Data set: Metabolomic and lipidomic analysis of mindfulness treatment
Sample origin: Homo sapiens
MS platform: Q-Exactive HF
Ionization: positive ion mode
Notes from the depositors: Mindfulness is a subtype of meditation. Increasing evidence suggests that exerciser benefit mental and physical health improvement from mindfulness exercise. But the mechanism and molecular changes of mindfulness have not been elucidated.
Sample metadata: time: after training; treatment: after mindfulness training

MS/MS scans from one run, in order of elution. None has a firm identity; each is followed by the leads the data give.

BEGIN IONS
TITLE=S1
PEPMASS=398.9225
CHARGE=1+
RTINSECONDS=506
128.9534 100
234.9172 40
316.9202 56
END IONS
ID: Reads as inorganic or metal-containing ion.

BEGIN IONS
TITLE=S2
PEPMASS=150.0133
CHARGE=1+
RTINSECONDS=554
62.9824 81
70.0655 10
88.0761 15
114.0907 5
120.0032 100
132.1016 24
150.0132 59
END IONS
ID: Neutral losses: CH2O to 120.0032.

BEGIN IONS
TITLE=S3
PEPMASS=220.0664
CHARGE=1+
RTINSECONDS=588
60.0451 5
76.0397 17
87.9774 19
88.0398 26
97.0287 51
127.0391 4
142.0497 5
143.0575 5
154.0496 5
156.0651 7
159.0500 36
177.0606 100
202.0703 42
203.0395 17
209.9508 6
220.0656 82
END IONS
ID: Neutral losses: NH3 to 203.0395, HNCO to 177.0606.

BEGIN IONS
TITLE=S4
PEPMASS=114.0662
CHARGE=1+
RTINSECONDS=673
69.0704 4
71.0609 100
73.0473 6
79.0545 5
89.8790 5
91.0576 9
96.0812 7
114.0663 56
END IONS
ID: Neutral losses: HNCO to 71.0609. Small ions: 71.0609 C3H7N2+.

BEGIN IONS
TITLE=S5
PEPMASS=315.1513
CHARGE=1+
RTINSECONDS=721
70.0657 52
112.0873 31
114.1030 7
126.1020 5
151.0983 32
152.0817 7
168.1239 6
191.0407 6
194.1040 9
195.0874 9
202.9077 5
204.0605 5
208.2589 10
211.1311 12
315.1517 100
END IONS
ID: Small ions: 70.0657 C4H8N+.

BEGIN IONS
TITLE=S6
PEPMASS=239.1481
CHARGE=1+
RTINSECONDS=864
89.0601 100 C4H9O2+
133.0855 27 C6H13O3+
146.1626 6
166.1331 6
END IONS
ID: Tentatively pentaethylene glycol, OCCOCCOCCOCCOCCO (C10H22O6, [M+H]+).
Chance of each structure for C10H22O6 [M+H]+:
  pentaethylene glycol, OCCOCCOCCOCCOCCO 0.52
  other 0.48

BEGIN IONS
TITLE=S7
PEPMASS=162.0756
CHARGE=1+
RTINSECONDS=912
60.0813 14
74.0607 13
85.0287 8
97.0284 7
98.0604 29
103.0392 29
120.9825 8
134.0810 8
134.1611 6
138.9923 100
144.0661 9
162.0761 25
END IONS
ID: The ion is C6H12NO4+.

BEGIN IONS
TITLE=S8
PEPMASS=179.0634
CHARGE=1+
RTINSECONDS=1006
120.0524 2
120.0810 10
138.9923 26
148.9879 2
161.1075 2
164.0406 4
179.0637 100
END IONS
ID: Small ions: 120.0810 C8H10N+.
